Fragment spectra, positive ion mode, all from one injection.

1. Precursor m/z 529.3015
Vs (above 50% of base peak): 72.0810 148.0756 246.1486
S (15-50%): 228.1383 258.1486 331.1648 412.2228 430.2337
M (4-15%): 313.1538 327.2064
Likely formula C28H40N4O6 ([M+H]+, ion C28H41N4O6+). Likely class: Carboxylic acids and derivatives. Estimated probability 0.89. Elutes at 10.1 min.
Fragment ions: 430.2337 C23H32N3O5+ (C5H9NO lost); 412.2228 C23H30N3O4+ (C5H11NO2 lost); 331.1648 C18H23N2O4+ (C10H18N2O2 lost); 327.2064 C20H27N2O2+; 313.1538 C18H21N2O3+; 258.1486 C16H20NO2+; 246.1486 C15H20NO2+; 228.1383 C15H18NO+; 148.0756 C9H10NO+; 72.0810 C4H10N+

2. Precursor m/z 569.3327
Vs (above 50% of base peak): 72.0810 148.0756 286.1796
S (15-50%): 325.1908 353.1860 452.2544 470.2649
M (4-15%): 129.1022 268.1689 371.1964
Likely formula C31H44N4O6 ([M+H]+, ion C31H45N4O6+). Estimated probability 0.79. Elutes at 10.1 min.
Fragment ions: 470.2649 C26H36N3O5+ (C5H9NO lost); 452.2544 C26H34N3O4+ (C5H11NO2 lost); 371.1964 C21H27N2O4+ (C10H18N2O2 lost); 353.1860 C21H25N2O3+; 325.1908 C20H25N2O2+; 286.1796 C18H24NO2+; 268.1689 C18H22NO+; 148.0756 C9H10NO+; 129.1022 C6H13N2O+; 72.0810 C4H10N+

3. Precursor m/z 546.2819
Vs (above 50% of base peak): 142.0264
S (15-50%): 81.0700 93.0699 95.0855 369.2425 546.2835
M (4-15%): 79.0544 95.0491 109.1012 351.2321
Likely formula C26H44NO9P ([M+H]+, ion C26H45NO9P+). Likely class: Organic phosphoric acids and derivatives. Estimated probability 0.84. Elutes at 10.1 min.
Fragment ions: 546.2835 C26H45NO9P+ precursor; 369.2425 C24H33O3+ (C2H12NO6P lost); 351.2321 C24H31O2+ (C2H14NO7P lost); 142.0264 C2H9NO4P+; 109.1012 C8H13+; 95.0855 C7H11+; 95.0491 C6H7O+; 93.0699 C7H9+; 81.0700 C6H9+; 79.0544 C6H7+

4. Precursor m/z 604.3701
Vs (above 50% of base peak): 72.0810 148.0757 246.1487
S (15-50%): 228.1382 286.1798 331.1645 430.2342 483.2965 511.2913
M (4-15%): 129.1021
Best ion formula, uncertain: C31H50N5O7+. Another ion of the same compound would help confirm this. Estimated probability 0.75. Elutes at 10.1 min.
Fragment ions: 511.2913 C28H39N4O5+ (C3H11NO2 lost); 483.2965 C27H39N4O4+ (C4H11NO3 lost); 430.2342 C23H32N3O5+ (C8H18N2O2 lost); 331.1645 C18H23N2O4+; 286.1798 C18H24NO2+; 246.1487 C15H20NO2+; 228.1382 C15H18NO+; 148.0757 C9H10NO+; 129.1021 C6H13N2O+; 72.0810 C4H10N+

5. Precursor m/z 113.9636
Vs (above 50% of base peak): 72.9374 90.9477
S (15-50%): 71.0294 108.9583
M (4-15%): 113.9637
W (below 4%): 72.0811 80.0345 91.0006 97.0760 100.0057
Probably not a sample metabolite as such: iron adduct ion, FeC2H4NO+. Estimated probability 0.97. Elutes at 10.1 min.

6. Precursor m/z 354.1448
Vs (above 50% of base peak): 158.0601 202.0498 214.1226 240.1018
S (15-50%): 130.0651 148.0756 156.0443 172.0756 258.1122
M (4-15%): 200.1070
Likely formula C19H19N3O4 ([M+H]+, ion C19H20N3O4+). Estimated probability 0.81. Elutes at 10.2 min.
Fragment ions: 258.1122 C15H16NO3+ (C4H4N2O lost); 240.1018 C15H14NO2+ (C4H6N2O2 lost); 214.1226 C14H16NO+ (C5H4N2O3 lost); 202.0498 C11H8NO3+ (C8H12N2O lost); 200.1070 C13H14NO+ (C6H6N2O3 lost); 172.0756 C11H10NO+ (C8H10N2O3 lost); 158.0601 C10H8NO+ (C9H12N2O3 lost); 156.0443 C10H6NO+ (C9H14N2O3 lost); 148.0756 C9H10NO+; 130.0651 C9H8N+

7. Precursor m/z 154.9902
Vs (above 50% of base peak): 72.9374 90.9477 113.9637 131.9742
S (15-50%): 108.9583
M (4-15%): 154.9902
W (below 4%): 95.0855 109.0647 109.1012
Reads as inorganic or metal-containing ion. Estimated probability 0.80. Elutes at 10.2 min.

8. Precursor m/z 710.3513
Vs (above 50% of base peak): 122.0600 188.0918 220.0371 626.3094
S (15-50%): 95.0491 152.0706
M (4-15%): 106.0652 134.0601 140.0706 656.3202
Precursor loses 3 H2O to 656.3202. Candidate ion formulas, none certain: C32H57NO14P+ (100% of fragment height); C39H52NO11+ (100% of fragment height). If C32H57NO14P+: main product ions: 656.3202 C32H51NO11P+, 626.3094 C31H49NO10P+, 220.0371 C7H11NO5P+, 188.0918 C8H14NO4+, 152.0706 C8H10NO2+, 140.0706 C7H10NO2+, 134.0601 C8H8NO+, 122.0600 C7H8NO+, 106.0652 C7H8N+, 95.0491 C6H7O+. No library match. Elutes at 10.2 min.

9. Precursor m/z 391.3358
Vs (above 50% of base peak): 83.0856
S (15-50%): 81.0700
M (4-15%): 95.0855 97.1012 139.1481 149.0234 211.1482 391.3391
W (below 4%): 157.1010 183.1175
Best ion formula, uncertain: C29H43+. Estimated probability 0.78. Elutes at 10.2 min.
Fragment ions: 391.3391 C29H43+ precursor; 211.1482 C16H19+ (C13H24 lost); 139.1481 C10H19+; 97.1012 C7H13+; 95.0855 C7H11+; 83.0856 C6H11+; 81.0700 C6H9+

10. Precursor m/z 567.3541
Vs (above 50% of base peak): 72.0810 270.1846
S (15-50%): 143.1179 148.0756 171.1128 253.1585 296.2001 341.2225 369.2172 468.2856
Fragments with one fitting formula: 171.1128 C8H15N2O2+, 143.1179 C7H15N2O+, 72.0810 C4H10N+. Candidate ion formulas, none certain: C32H47N4O5+ (96% of fragment height). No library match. Elutes at 10.2 min.

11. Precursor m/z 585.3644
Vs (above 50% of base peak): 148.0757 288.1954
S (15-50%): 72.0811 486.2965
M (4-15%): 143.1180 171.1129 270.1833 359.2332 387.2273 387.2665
Best ion formula, uncertain: C32H49N4O6+. Estimated probability 0.50. Elutes at 10.3 min.
Fragment ions: 486.2965 C27H40N3O5+ (C5H9NO lost); 387.2273 C22H31N2O4+ (C10H18N2O2 lost); 359.2332 C21H31N2O3+; 288.1954 C18H26NO2+; 171.1129 C8H15N2O2+; 148.0757 C9H10NO+; 143.1180 C7H15N2O+; 72.0811 C4H10N+

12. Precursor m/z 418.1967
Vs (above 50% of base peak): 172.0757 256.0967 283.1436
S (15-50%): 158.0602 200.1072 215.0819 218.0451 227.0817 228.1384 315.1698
Likely formula C21H27N3O6 ([M+H]+, ion C21H28N3O6+). Estimated probability 0.74. Elutes at 10.3 min.
Fragment ions: 315.1698 C18H23N2O3+ (C3H5NO3 lost); 283.1436 C17H19N2O2+ (C4H9NO4 lost); 256.0967 C15H14NO3+ (C6H14N2O3 lost); 228.1384 C15H18NO+ (C6H10N2O5 lost); 227.0817 C13H11N2O2+ (C8H17NO4 lost); 218.0451 C11H8NO4+; 215.0819 C12H11N2O2+; 200.1072 C13H14NO+; 172.0757 C11H10NO+; 158.0602 C10H8NO+

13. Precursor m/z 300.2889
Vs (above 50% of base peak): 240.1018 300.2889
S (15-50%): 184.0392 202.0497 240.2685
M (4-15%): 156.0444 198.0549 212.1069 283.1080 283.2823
Best ion formula, uncertain: C18H38NO2+. Much of the strong signal is not assigned to this ion. Elutes at 10.3 min.

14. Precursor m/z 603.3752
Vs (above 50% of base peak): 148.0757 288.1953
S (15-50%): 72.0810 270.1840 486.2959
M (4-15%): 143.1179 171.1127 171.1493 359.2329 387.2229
Candidate ion formulas, none certain: C32H51N4O7+ (100% of fragment height). Top candidate: [M+H]+ of C32H50N4O7. If C32H51N4O7+: peaks explained: 486.2959 C27H40N3O5+, 387.2229 C17H31N4O6+, 359.2329 C21H31N2O3+, 288.1953 C18H26NO2+, 171.1493 C9H19N2O+, 171.1127 C8H15N2O2+, 148.0757 C9H10NO+, 143.1179 C7H15N2O+, 72.0810 C4H10N+. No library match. Elutes at 10.3 min.

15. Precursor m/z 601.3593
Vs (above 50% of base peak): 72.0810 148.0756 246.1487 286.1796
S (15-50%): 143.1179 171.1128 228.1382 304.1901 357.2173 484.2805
Fragments with one fitting formula: 171.1128 C8H15N2O2+, 143.1179 C7H15N2O+, 72.0810 C4H10N+. Candidate ion formulas, none certain: C32H49N4O7+ (100% of fragment height). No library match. Elutes at 10.3 min.

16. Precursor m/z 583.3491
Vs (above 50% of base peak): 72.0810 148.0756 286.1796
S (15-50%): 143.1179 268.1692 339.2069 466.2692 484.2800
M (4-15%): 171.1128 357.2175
Fragments with one fitting formula: 171.1128 C8H15N2O2+, 143.1179 C7H15N2O+, 72.0810 C4H10N+. Candidate ion formulas, none certain: C32H47N4O6+ (93% of fragment height). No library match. Elutes at 10.3 min.

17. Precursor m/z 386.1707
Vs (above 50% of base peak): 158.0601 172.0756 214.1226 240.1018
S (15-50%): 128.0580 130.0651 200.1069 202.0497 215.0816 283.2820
Likely formula C20H23N3O5 ([M+H]+, ion C20H24N3O5+). Estimated probability 0.84. Elutes at 10.3 min.
Fragment ions: 240.1018 C15H14NO2+ (C5H10N2O3 lost); 215.0816 C12H11N2O2+ (C8H13NO3 lost); 214.1226 C14H16NO+ (C6H8N2O4 lost); 202.0497 C11H8NO3+ (C9H16N2O2 lost); 200.1069 C13H14NO+ (C7H10N2O4 lost); 172.0756 C11H10NO+; 158.0601 C10H8NO+; 130.0651 C9H8N+

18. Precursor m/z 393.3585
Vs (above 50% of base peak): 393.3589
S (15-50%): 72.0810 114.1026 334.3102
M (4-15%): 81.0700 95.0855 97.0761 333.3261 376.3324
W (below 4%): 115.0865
Likely formula C23H44N4O ([M+H]+, ion C23H45N4O+). Estimated probability 0.89. Elutes at 10.3 min.
Fragment ions: 393.3589 C23H45N4O+ precursor; 376.3324 C23H42N3O+ (NH3 lost); 334.3102 C22H40NO+ (CH5N3 lost); 333.3261 C22H41N2+ (CH4N2O lost); 115.0865 C5H11N2O+; 114.1026 C5H12N3+; 97.0761 C5H9N2+; 95.0855 C7H11+; 81.0700 C6H9+; 72.0810 C4H10N+

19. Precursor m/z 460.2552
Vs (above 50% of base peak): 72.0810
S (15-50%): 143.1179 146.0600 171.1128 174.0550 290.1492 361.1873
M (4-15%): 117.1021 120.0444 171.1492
Likely formula C23H33N5O5 ([M+H]+, ion C23H34N5O5+). Estimated probability 0.79. Elutes at 10.3 min.
Candidates for C23H33N5O5 [M+H]+, with the chance of each: CC1NC(=O)C(CC(=O)c2ccccc2N)NC(=O)C(C(C)C)NC(=O)C(C(C)C)NC1=O (in silico) 0.12; something else 0.88
Fragment ions: 361.1873 C18H25N4O4+ (C5H9NO lost); 290.1492 C15H20N3O3+ (C8H14N2O2 lost); 174.0550 C10H8NO2+; 171.1492 C9H19N2O+; 171.1128 C8H15N2O2+; 146.0600 C9H8NO+; 143.1179 C7H15N2O+; 120.0444 C7H6NO+; 117.1021 C5H13N2O+; 72.0810 C4H10N+

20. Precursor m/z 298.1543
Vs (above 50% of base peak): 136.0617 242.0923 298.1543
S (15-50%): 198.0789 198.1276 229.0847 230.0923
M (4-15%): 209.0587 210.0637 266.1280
Reads as metal adduct ion. Estimated probability 0.56. Elutes at 10.3 min.

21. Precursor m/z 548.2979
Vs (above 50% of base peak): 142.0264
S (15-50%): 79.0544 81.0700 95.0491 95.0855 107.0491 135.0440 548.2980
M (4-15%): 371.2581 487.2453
Likely AKML D, CC1CCCC=CCCCCCCCCC(O)C(O)C2OC2C(OP(=O)(O)OCCN)CC=CC(=O)O1 (C26H46NO9P, [M+H]+). Estimated probability 0.73. Elutes at 10.4 min.
Candidates for C26H46NO9P [M+H]+, with the chance of each: AKML D, CC1CCCC=CCCCCCCCCC(O)C(O)C2OC2C(OP(=O)(O)OCCN)CC=CC(=O)O1 0.73; something else 0.27
Fragment ions: 548.2980 C26H47NO9P+ precursor; 487.2453 C24H40O8P+ (C2H7NO lost); 371.2581 C24H35O3+ (C2H12NO6P lost); 142.0264 C2H9NO4P+; 135.0440 C8H7O2+; 107.0491 C7H7O+; 95.0855 C7H11+; 95.0491 C6H7O+; 81.0700 C6H9+; 79.0544 C6H7+

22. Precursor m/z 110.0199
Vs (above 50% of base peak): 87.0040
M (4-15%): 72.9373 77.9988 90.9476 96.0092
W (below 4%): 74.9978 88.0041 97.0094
Probably not a sample metabolite as such: magnesium adduct ion, MgC2H4N3O+. Estimated probability 0.92. Elutes at 10.4 min.

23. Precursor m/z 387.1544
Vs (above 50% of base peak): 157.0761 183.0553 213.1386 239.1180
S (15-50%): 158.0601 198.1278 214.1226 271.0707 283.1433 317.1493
Best ion formula, uncertain: C20H23N2O6+. Estimated probability 0.58. Elutes at 10.4 min.
Candidates for C20H22N2O6 [M+H]+, with the chance of each: C=CCOC(=O)C1=C(c2ccc(NC(=O)OC)cc2)CC2C(C(C)O)C(=O)N12 0.22; something else 0.78
Fragment ions: 317.1493 C17H21N2O4+ (C3H2O2 lost); 283.1433 C17H19N2O2+ (C3H4O4 lost); 271.0707 C14H11N2O4+ (C6H12O2 lost); 239.1180 C15H15N2O+ (C5H8O5 lost); 214.1226 C14H16NO+ (C6H7NO5 lost); 213.1386 C14H17N2+ (C6H6O6 lost); 198.1278 C14H16N+ (C6H7NO6 lost); 183.0553 C11H7N2O+; 158.0601 C10H8NO+; 157.0761 C10H9N2+

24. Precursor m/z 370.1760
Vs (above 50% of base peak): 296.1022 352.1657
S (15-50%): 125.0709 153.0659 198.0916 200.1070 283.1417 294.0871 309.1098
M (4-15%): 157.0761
Probably not a sample metabolite as such: calcium adduct ion, CaC14H31N2O5Na+. Estimated probability 0.57. Elutes at 10.5 min.

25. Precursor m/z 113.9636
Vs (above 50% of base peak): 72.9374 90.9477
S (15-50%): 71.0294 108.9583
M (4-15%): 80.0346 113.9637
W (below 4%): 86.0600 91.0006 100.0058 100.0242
Probably not a sample metabolite as such: iron adduct ion, FeC2H4NO+. Estimated probability 0.97. Elutes at 10.5 min.

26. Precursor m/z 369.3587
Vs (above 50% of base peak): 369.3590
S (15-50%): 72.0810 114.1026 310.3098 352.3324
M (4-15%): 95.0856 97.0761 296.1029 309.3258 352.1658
Likely formula C21H44N4O ([M+H]+, ion C21H45N4O+). Likely class: Carboximidic acids and derivatives. Estimated probability 0.92. Elutes at 10.5 min.
Candidates for C21H44N4O [M+H]+, with the chance of each: N-[4-(diaminomethylideneamino)butyl]hexadecanamide, CCCCCCCCCCCCCCCC(=O)NCCCCN=C(N)N 0.30; N-[1-(diaminomethylideneamino)butyl]hexadecanamide, CCCCCCCCCCCCCCCC(=O)NC(CCC)N=C(N)N 0.04; something else 0.66
Fragment ions: 369.3590 C21H45N4O+ precursor; 352.3324 C21H42N3O+ (NH3 lost); 310.3098 C20H40NO+ (CH5N3 lost); 309.3258 C20H41N2+ (CH4N2O lost); 114.1026 C5H12N3+; 97.0761 C5H9N2+; 95.0856 C7H11+; 72.0810 C4H10N+

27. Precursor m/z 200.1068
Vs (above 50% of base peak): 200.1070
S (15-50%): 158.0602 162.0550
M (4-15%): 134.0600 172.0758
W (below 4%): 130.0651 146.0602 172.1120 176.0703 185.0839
Composition C13H14NO+; not identified further. Estimated probability 0.98. Elutes at 10.5 min.
Fragment ions: 200.1070 C13H14NO+ precursor; 172.1120 C12H14N+ (CO lost); 172.0758 C11H10NO+ (C2H4 lost); 158.0602 C10H8NO+ (C3H6 lost); 146.0602 C9H8NO+ (C4H6 lost); 134.0600 C8H8NO+ (C5H6 lost); 130.0651 C9H8N+ (C4H6O lost)

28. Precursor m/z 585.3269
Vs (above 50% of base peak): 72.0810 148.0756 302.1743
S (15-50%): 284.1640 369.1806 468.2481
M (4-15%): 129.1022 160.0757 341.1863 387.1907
Likely formula C31H44N4O7 ([M+H]+, ion C31H45N4O7+). Estimated probability 0.76. Elutes at 10.6 min.
Fragment ions: 468.2481 C26H34N3O5+ (C5H11NO2 lost); 387.1907 C21H27N2O5+ (C10H18N2O2 lost); 369.1806 C21H25N2O4+; 341.1863 C20H25N2O3+; 302.1743 C18H24NO3+; 284.1640 C18H22NO2+; 160.0757 C10H10NO+; 148.0756 C9H10NO+; 129.1022 C6H13N2O+; 72.0810 C4H10N+

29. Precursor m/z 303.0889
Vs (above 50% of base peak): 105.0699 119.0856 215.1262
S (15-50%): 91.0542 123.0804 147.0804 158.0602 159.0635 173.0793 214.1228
Best ion formula, uncertain: C17H16KN2O+. Another ion of the same compound would help confirm this. Estimated probability 0.79. Elutes at 10.6 min.
Fragment ions: 158.0602 C10H8NO+ (C7H8KN lost); 147.0804 C10H11O+ (C7H5KN2 lost); 123.0804 C8H11O+ (C9H5KN2 lost); 119.0856 C9H11+ (C8H5KN2O lost); 105.0699 C8H9+ (C9H7KN2O lost); 91.0542 C7H7+

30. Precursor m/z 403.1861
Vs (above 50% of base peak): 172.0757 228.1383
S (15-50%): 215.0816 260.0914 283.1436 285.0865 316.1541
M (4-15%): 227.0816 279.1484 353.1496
Best ion formula, uncertain: C21H27N2O6+. Estimated probability 0.58. Elutes at 10.6 min.
Fragment ions: 353.1496 C20H21N2O4+ (CH6O2 lost); 316.1541 C18H22NO4+ (C3H5NO2 lost); 285.0865 C15H13N2O4+ (C6H14O2 lost); 283.1436 C17H19N2O2+ (C4H8O4 lost); 279.1484 C18H19N2O+ (C3H8O5 lost); 260.0914 C14H14NO4+ (C7H13NO2 lost); 228.1383 C15H18NO+ (C6H9NO5 lost); 227.0816 C13H11N2O2+ (C8H16O4 lost); 215.0816 C12H11N2O2+ (C9H16O4 lost); 172.0757 C11H10NO+

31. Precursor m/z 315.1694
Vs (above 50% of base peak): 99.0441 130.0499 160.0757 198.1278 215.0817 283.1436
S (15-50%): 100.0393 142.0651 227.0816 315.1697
Best ion formula, uncertain: C18H23N2O3+. Estimated probability 0.69. Elutes at 10.6 min.
Fragment ions: 315.1697 C18H23N2O3+ precursor; 283.1436 C17H19N2O2+ (CH4O lost); 227.0816 C13H11N2O2+ (C5H12O lost); 215.0817 C12H11N2O2+ (C6H12O lost); 198.1278 C14H16N+ (C4H7NO3 lost); 160.0757 C10H10NO+ (C8H13NO2 lost); 142.0651 C10H8N+ (C8H15NO3 lost); 130.0499 C5H8NO3+ (C13H15N lost); 100.0393 C4H6NO2+; 99.0441 C5H7O2+

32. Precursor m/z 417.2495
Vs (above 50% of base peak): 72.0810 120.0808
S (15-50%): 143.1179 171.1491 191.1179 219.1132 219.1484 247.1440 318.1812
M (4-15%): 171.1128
Fragments with one fitting formula: 171.1491 C9H19N2O+, 171.1128 C8H15N2O2+, 143.1179 C7H15N2O+, 120.0808 C8H10N+, 72.0810 C4H10N+. Often a marker: 120.0808 (phenylalanine immonium); isomers are possible. Candidate ion formulas, none certain: C22H33N4O4+ (98% of fragment height). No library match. Elutes at 10.6 min.

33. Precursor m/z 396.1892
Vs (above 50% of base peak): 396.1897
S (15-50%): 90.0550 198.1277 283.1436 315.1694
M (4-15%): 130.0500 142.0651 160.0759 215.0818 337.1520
Fragments with one fitting formula: 142.0651 C10H8N+, 130.0500 C5H8NO3+, 90.0550 C3H8NO2+. Candidate ion formulas, none certain: C20H27N3NaO4+ (100% of fragment height). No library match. Elutes at 10.6 min.

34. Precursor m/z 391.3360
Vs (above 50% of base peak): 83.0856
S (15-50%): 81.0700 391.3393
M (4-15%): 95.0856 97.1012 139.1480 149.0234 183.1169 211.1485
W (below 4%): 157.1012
Best ion formula, uncertain: C29H43+. Estimated probability 0.78. Elutes at 10.6 min.
Fragment ions: 391.3393 C29H43+ precursor; 211.1485 C16H19+ (C13H24 lost); 183.1169 C14H15+; 139.1480 C10H19+; 97.1012 C7H13+; 95.0856 C7H11+; 83.0856 C6H11+; 81.0700 C6H9+

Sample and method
Organism or sample type: Ampelomyces
Instrument: Q Exactive
Extract: methanol-water (1:1)
Material: fungal Mycelia
Method: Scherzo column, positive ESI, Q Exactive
Title: Tomato Endophyte Positive Mode
Repository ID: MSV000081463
